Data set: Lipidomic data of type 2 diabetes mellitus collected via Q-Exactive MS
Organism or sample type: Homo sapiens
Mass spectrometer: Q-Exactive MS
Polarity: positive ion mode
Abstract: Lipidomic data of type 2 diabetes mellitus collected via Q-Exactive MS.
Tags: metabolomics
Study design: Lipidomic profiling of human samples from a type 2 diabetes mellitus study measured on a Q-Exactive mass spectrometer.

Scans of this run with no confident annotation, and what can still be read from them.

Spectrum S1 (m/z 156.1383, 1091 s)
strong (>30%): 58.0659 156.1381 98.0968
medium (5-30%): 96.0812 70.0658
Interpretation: [M+H]+ of C9H17NO; best candidate, uncertain: Triacetonamine, CC1(C)CC(=O)CC(C)(C)N1.
Assigned peaks: 58.0659 = C3H8N+ | 70.0658 = C4H8N+ | 96.0812 = C6H10N+ | 98.0968 = C6H12N+ | 156.1381 = C9H18NO+ precursor
Chance of each structure for C9H17NO [M+H]+: Triacetonamine, CC1(C)CC(=O)CC(C)(C)N1 (0.66) | something else (0.34)

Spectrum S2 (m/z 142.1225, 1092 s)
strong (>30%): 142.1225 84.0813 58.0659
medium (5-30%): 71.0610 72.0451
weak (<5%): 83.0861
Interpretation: C8H16NO+; most likely C8H15NO as [M+H]+. No structure assigned.
Assigned peaks: 58.0659 = C3H8N+ | 72.0451 = C3H6NO+ | 84.0813 = C5H10N+ | 142.1225 = C8H16NO+ precursor

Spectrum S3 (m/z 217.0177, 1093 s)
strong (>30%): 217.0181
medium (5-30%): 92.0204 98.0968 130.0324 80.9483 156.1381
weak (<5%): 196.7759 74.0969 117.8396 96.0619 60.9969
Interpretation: Reads as inorganic or metal-containing ion. This scan alone may not settle the call.

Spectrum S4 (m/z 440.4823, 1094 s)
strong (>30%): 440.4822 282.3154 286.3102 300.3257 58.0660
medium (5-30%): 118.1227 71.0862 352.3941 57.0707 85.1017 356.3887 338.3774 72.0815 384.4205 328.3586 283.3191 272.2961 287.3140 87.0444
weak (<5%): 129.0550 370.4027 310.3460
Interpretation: Ion formula C29H62NO+; adduct and structure open.

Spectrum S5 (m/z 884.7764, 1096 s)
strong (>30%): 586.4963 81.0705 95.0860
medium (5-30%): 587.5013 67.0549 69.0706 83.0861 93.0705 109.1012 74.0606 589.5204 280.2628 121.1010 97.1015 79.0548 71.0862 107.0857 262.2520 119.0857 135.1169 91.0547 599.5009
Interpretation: Low-mass fragments fit 135.1169 C10H15+, 119.0857 C9H11+, 109.1012 C8H13+, 107.0857 C8H11+, 97.1015 C7H13+, 95.0860 C7H11+, 93.0705 C7H9+, 91.0547 C7H7+, 83.0861 C6H11+, 81.0705 C6H9+, 79.0548 C6H7+, 74.0606 C3H8NO+, 71.0862 C5H11+, 69.0706 C5H9+, 67.0549 C5H7+. Formula: undetermined. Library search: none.

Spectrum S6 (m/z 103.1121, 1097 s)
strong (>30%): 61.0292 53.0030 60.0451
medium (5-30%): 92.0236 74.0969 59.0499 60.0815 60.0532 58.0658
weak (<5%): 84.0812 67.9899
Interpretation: Low-mass fragments fit 74.0969 C4H12N+, 60.0815 C3H10N+, 59.0499 C3H7O+, 58.0658 C3H8N+. Formula: undetermined. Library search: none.

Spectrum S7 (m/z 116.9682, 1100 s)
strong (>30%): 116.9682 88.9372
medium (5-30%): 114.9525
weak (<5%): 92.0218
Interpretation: Reads as inorganic or metal-containing ion.

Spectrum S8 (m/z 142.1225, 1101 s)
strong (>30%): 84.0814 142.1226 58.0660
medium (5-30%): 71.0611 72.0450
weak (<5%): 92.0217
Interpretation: C8H16NO+; most likely C8H15NO as [M+H]+. No structure assigned.
Assigned peaks: 58.0660 = C3H8N+ | 72.0450 = C3H6NO+ | 84.0814 = C5H10N+ | 142.1226 = C8H16NO+ precursor

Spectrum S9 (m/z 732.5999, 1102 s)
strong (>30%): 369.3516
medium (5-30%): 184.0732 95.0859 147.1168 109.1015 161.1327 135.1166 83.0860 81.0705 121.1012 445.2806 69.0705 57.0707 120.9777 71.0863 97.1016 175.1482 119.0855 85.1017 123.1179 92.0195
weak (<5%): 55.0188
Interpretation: Low-mass fragments fit 161.1327 C12H17+, 147.1168 C11H15+, 121.1012 C9H13+, 119.0855 C9H11+, 109.1015 C8H13+, 97.1016 C7H13+, 95.0859 C7H11+, 85.1017 C6H13+, 83.0860 C6H11+, 81.0705 C6H9+, 69.0705 C5H9+. Ranked ion formulas (unconfirmed): C41H82NO9+, score 0.29. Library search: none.

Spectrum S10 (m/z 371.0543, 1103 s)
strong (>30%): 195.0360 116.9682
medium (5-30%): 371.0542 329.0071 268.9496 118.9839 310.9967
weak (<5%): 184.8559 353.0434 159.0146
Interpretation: Reads as metal adduct ion.

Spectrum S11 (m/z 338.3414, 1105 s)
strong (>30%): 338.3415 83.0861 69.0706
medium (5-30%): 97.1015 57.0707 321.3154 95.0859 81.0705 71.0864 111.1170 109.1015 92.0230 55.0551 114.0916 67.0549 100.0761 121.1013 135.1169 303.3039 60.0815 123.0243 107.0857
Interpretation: Tentatively the lipid FA 22:1 amide (C22H43NO, [M+H]+).
Assigned peaks: 55.0551 = C4H7+ | 57.0707 = C4H9+ | 60.0815 = C3H10N+ | 67.0549 = C5H7+ | 69.0706 = C5H9+ | 71.0864 = C5H11+ | 81.0705 = C6H9+ | 83.0861 = C6H11+ | 95.0859 = C7H11+ | 97.1015 = C7H13+ | 100.0761 = C5H10NO+ | 107.0857 = C8H11+ | 109.1015 = C8H13+ | 111.1170 = C8H15+ | 114.0916 = C6H12NO+ | 121.1013 = C9H13+ | 135.1169 = C10H15+ | 321.3154 = C22H41O+ | 338.3415 = C22H44NO+ precursor

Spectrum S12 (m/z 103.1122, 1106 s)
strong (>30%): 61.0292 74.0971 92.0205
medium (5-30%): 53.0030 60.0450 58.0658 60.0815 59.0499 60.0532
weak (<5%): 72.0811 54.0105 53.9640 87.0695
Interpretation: Low-mass fragments fit 74.0971 C4H12N+, 60.0815 C3H10N+, 59.0499 C3H7O+, 58.0658 C3H8N+. Formula: undetermined. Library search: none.

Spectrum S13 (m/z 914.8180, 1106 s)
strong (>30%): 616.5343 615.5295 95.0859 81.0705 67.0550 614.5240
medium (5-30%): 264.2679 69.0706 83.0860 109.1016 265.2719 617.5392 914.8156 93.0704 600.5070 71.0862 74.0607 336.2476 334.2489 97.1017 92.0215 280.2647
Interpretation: Ion formula C58H108NO6+; adduct and structure open.

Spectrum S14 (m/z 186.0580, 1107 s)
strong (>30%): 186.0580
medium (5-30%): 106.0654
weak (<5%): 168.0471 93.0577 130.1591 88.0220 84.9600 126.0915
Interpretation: Ion formula probably C8H12NO2S+.
Assigned peaks: 88.0220 = C3H6NS+ | 93.0577 = C6H7N+• | 106.0654 = C7H8N+ | 126.0915 = C7H12NO+ | 186.0580 = C8H12NO2S+ precursor

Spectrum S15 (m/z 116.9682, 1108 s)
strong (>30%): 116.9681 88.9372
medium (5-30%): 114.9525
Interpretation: Reads as inorganic or metal-containing ion.

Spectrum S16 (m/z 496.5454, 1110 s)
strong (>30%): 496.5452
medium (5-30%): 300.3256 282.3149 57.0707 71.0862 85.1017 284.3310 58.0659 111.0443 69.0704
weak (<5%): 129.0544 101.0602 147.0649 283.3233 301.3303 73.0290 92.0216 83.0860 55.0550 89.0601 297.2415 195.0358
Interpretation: Ion formula C33H70NO+; adduct and structure open.

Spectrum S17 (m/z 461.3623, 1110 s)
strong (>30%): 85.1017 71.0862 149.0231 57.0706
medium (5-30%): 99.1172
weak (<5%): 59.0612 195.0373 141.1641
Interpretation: Tentatively CC(C)CCCCCCCCOC(=O)c1ccccc1C(=O)OCCCCCCCC(C)C or a related isomer (C29H48O4, [M+H]+).
Assigned peaks: 57.0706 = C4H9+ | 71.0862 = C5H11+ | 85.1017 = C6H13+ | 99.1172 = C7H15+ | 149.0231 = C8H5O3+
Chance of each structure for C29H48O4 [M+H]+: CC(C)CCCCCCCCOC(=O)c1ccccc1C(=O)OCCCCCCCC(C)C (0.16) | 1-O-decyl 2-O-undecyl benzene-1,2-dicarboxylate, CCCCCCCCCCCOC(=O)c1ccccc1C(=O)OCCCCCCCCCC (0.08) | CC(C)CCCCCCCCCCOC(=O)c1ccccc1C(=O)OCCCCCC(C)C (0.05) | 1-O-decyl 2-O-(9-methyldecyl) benzene-1,2-dicarboxylate, CCCCCCCCCCOC(=O)c1ccccc1C(=O)OCCCCCCCCC(C)C (0.04) | 2-O-(8-methylnonyl) 1-O-undecyl benzene-1,2-dicarboxylate, CCCCCCCCCCCOC(=O)c1ccccc1C(=O)OCCCCCCCC(C)C (0.03) | something else (0.64)

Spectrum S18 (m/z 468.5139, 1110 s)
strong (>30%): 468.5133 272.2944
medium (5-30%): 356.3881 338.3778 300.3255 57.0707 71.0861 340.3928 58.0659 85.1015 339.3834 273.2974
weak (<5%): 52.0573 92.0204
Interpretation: C31H66NO+; most likely C31H66NO as [M]+. No structure assigned.

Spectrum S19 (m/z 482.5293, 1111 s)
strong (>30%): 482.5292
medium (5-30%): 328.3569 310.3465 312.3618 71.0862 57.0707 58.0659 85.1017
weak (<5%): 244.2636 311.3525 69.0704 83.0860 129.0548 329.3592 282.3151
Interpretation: Ion formula C32H68NO+; adduct and structure open.

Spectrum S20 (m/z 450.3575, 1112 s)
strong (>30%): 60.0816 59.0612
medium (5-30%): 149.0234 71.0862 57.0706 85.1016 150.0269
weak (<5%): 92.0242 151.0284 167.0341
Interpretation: Ion formula probably C27H48NO4+. This ion alone may not settle the call.
Assigned peaks: 57.0706 = C4H9+ | 71.0862 = C5H11+ | 85.1016 = C6H13+ | 149.0234 = C8H5O3+

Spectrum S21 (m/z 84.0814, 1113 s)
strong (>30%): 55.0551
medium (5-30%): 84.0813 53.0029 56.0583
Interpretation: Ion formula probably C5H10N+.
Assigned peaks: 55.0551 = C4H7+ | 84.0813 = C5H10N+ precursor

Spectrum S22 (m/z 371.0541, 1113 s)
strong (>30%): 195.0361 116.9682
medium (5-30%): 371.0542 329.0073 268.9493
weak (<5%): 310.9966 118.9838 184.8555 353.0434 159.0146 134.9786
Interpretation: Reads as metal adduct ion.
